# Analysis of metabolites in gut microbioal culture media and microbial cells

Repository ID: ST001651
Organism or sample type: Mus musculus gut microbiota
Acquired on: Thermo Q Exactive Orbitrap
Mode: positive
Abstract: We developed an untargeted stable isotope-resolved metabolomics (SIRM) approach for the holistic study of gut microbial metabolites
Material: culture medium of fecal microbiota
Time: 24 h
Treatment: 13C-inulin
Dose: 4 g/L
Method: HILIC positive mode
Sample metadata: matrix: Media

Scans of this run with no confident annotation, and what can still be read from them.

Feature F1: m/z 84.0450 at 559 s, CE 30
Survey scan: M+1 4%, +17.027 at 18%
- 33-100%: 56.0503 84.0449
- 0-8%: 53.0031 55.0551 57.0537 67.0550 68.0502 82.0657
Precursor loses CO to 56.0503. Fragments with one fitting formula: 68.0502 C4H6N+.

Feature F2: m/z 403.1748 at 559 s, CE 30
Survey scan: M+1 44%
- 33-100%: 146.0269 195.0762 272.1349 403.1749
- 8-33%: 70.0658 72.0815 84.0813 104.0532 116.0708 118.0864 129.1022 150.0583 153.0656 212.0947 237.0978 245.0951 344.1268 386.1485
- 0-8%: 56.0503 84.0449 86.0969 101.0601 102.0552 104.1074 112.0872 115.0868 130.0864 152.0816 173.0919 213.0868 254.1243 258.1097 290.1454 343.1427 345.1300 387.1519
Precursor loses NH3 to 386.1485. Fragments with one fitting formula: 173.0919 C7H13N2O3+, 152.0816 C7H10N3O+, 130.0864 C6H12NO2+, 129.1022 C6H13N2O+, 118.0864 C5H12NO2+, 116.0708 C5H10NO2+, 115.0868 C5H11N2O+, 112.0872 C5H10N3+, 104.1074 C5H14NO+, 102.0552 C4H8NO2+, 101.0601 C5H9O2+, 86.0969 C5H12N+, 84.0813 C5H10N+, 84.0449 C4H6NO+, 72.0815 C4H10N+, 70.0658 C4H8N+. Possible markers: 84.0813 (lysine or pipecolate immonium), 70.0658 (proline immonium).

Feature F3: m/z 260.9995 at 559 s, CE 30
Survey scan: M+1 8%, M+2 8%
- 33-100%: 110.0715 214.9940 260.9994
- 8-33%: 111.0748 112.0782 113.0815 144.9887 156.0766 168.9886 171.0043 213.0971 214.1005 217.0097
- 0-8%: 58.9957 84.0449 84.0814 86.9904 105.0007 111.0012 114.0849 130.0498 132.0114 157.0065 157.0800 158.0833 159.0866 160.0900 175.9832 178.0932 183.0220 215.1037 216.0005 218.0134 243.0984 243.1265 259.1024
Precursor loses CO2 to 217.0097, CH2O2 to 214.9940.

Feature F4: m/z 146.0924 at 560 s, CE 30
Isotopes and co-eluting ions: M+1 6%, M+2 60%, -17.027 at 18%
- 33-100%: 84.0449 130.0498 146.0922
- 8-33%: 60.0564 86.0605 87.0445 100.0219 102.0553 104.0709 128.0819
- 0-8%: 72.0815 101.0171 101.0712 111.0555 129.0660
C5H12N3O2+; most likely C5H11N3O2 as [M+H]+. No structure assigned. Likely class: Carboxylic acids and derivatives. (p = 0.98).
Chance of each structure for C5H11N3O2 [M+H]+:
  4-guanidinobutanoic acid, NC(N)=NCCCC(=O)O 38%
  none of these 62%
Peak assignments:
  146.0922: C5H12N3O2+ (precursor)
  128.0819: C5H10N3O+
  104.0709: C4H10NO2+
  102.0553: C4H8NO2+
  101.0712: C4H9N2O+
  87.0445: C4H7O2+
  86.0605: C4H8NO+
  84.0449: C4H6NO+
  72.0815: C4H10N+

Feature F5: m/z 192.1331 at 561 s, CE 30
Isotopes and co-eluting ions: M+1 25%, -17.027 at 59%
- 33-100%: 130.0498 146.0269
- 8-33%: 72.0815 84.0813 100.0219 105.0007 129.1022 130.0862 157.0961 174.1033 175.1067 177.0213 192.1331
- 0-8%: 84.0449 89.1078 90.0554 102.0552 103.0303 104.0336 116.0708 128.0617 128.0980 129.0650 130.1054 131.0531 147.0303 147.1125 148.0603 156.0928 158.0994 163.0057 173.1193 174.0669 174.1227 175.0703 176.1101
Precursor loses NH3 to 175.1067, H2O + NH3 to 157.0961. Fragments with one fitting formula: 130.0862 C6H12NO2+, 129.1022 C6H13N2O+, 102.0552 C4H8NO2+, 90.0554 C3H8NO2+, 84.0813 C5H10N+, 72.0815 C4H10N+.

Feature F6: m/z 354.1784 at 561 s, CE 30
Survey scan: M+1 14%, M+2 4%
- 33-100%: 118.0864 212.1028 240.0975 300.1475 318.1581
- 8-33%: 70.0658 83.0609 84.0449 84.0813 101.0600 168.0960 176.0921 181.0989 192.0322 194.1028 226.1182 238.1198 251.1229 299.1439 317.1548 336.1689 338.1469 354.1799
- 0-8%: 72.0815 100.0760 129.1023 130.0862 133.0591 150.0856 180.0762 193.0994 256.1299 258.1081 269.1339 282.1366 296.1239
Precursor loses H2O to 336.1689, 2 H2O to 318.1581, 3 H2O to 300.1475. Fragments with one fitting formula: 130.0862 C6H12NO2+, 129.1023 C6H13N2O+, 118.0864 C5H12NO2+, 101.0600 C5H9O2+, 100.0760 C5H10NO+, 84.0813 C5H10N+, 84.0449 C4H6NO+, 83.0609 C4H7N2+, 72.0815 C4H10N+, 70.0658 C4H8N+. Possible markers: 84.0813 (lysine or pipecolate immonium). Candidate ion formulas, none certain: C18H25N3NaO3+ 0.11.

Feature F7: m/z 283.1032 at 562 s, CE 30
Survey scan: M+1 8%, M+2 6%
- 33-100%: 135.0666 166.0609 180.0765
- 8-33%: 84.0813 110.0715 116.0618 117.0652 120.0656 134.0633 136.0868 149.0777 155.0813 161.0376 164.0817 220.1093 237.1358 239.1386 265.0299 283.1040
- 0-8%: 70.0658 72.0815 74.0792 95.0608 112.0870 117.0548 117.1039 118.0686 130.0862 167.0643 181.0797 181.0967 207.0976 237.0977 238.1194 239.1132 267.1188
Ion formula probably C11H15N4O5+. A better scan would help confirm this. (p = 0.77).
Peak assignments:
  283.1040: C11H15N4O5+ (precursor)
  239.1132: C10H15N4O3+
  237.0977: C10H13N4O3+
  181.0967: C9H13N2O2+
  180.0765: C8H10N3O2+
  166.0609: C7H8N3O2+
  164.0817: C8H10N3O+
  155.0813: C7H11N2O2+
  136.0868: C7H10N3+
  135.0666: C6H7N4+
  130.0862: C6H12NO2+
  120.0656: C4H10NO3+
  117.0652: C4H9N2O2+
  117.0548: C5H9O3+
  112.0870: C5H10N3+
  110.0715: C5H8N3+
  95.0608: C5H7N2+
  84.0813: C5H10N+
  72.0815: C4H10N+
  70.0658: C4H8N+

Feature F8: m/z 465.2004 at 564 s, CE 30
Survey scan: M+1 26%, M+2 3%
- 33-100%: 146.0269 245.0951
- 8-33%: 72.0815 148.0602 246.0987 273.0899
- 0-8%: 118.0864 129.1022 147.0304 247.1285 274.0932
Fragments with one fitting formula: 72.0815 C4H10N+. Candidate ion formulas, none certain: C18H33N4O8S+ 0.25.

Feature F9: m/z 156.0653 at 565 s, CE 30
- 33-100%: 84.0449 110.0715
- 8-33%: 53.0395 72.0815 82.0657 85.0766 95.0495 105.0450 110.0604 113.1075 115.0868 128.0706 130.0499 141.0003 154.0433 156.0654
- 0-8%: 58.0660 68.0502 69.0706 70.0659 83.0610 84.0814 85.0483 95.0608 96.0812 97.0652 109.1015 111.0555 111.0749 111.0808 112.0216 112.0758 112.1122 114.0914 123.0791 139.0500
Ion formula probably C7H10NO3+. The spectrum may be mixed.

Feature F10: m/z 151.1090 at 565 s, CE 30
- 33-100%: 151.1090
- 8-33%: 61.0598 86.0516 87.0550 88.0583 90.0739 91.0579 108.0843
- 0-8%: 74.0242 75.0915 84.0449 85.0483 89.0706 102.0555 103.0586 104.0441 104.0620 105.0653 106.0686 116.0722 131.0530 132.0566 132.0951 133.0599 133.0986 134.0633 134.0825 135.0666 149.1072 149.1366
Precursor loses NH3 to 134.0825, H2O to 133.0986.

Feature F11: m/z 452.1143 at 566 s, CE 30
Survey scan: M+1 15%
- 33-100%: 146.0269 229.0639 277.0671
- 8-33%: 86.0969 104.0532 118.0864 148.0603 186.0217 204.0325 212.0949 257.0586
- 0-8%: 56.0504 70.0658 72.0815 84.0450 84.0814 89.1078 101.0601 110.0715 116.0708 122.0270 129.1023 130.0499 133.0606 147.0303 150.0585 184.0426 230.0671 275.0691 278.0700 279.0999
Fragments with one fitting formula: 118.0864 C5H12NO2+, 116.0708 C5H10NO2+, 101.0601 C5H9O2+, 86.0969 C5H12N+, 84.0814 C5H10N+, 72.0815 C4H10N+, 70.0658 C4H8N+.

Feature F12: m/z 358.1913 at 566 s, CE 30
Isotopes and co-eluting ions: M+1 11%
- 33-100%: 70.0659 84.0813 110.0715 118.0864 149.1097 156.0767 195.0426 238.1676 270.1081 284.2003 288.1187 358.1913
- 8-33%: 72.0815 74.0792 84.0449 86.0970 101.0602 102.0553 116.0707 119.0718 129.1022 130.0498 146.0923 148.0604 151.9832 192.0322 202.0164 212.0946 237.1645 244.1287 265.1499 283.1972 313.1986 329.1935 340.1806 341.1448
Precursor loses H2O to 340.1806. Fragments with one fitting formula: 156.0767 C6H10N3O2+, 146.0923 C5H12N3O2+, 130.0498 C5H8NO3+, 129.1022 C6H13N2O+, 118.0864 C5H12NO2+, 116.0707 C5H10NO2+, 110.0715 C5H8N3+, 102.0553 C4H8NO2+, 101.0602 C5H9O2+, 86.0970 C5H12N+, 84.0813 C5H10N+, 84.0449 C4H6NO+, 72.0815 C4H10N+. Possible markers: 110.0715 (histidine immonium), 86.0970 (leucine or isoleucine immonium), 84.0813 (lysine or pipecolate immonium).

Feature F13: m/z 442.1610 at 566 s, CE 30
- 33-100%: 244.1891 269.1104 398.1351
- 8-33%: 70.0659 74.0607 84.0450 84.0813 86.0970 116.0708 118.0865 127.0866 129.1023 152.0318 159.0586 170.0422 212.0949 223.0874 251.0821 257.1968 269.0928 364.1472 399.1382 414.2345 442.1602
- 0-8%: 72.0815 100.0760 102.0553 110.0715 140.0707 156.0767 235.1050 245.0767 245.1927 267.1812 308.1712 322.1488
Fragments with one fitting formula: 156.0767 C6H10N3O2+, 140.0707 C7H10NO2+, 129.1023 C6H13N2O+, 127.0866 C6H11N2O+, 118.0865 C5H12NO2+, 116.0708 C5H10NO2+, 110.0715 C5H8N3+, 102.0553 C4H8NO2+, 100.0760 C5H10NO+, 86.0970 C5H12N+, 84.0813 C5H10N+, 84.0450 C4H6NO+, 74.0607 C3H8NO+, 72.0815 C4H10N+. The spectrum may be mixed.

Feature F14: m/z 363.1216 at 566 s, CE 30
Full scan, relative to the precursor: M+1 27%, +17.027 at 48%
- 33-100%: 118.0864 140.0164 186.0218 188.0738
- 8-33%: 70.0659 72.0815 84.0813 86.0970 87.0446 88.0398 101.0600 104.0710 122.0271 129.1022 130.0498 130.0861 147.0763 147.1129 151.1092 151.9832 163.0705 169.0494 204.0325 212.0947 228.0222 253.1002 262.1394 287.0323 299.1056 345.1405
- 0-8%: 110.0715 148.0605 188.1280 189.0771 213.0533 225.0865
Precursor loses CH2O2 + H2O to 299.1056. Fragments with one fitting formula: 147.1129 C6H15N2O2+, 147.0763 C5H11N2O3+, 130.0861 C6H12NO2+, 130.0498 C5H8NO3+, 129.1022 C6H13N2O+, 118.0864 C5H12NO2+, 110.0715 C5H8N3+, 104.0710 C4H10NO2+, 101.0600 C5H9O2+, 88.0398 C3H6NO2+, 87.0446 C4H7O2+, 86.0970 C5H12N+, 84.0813 C5H10N+, 72.0815 C4H10N+, 70.0659 C4H8N+. Possible markers: 86.0970 (leucine or isoleucine immonium), 84.0813 (lysine or pipecolate immonium), 70.0659 (proline immonium). Candidate ion formulas, none certain: C14H23N2O7S+ 0.17.

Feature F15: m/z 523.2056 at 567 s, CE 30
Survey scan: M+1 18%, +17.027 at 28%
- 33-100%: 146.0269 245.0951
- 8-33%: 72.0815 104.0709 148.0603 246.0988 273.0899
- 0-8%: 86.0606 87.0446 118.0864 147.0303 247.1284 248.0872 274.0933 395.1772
Fragments with one fitting formula: 104.0709 C4H10NO2+, 87.0446 C4H7O2+, 72.0815 C4H10N+.

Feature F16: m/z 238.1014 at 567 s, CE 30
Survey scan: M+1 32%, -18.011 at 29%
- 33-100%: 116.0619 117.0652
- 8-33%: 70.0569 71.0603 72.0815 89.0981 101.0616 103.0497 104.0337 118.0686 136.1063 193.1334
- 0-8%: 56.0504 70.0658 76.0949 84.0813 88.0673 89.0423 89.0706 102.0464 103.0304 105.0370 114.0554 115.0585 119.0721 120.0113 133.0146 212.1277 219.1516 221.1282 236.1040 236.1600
Fragments with one fitting formula: 89.0706 C3H9N2O+, 72.0815 C4H10N+, 71.0603 C3H7N2+.
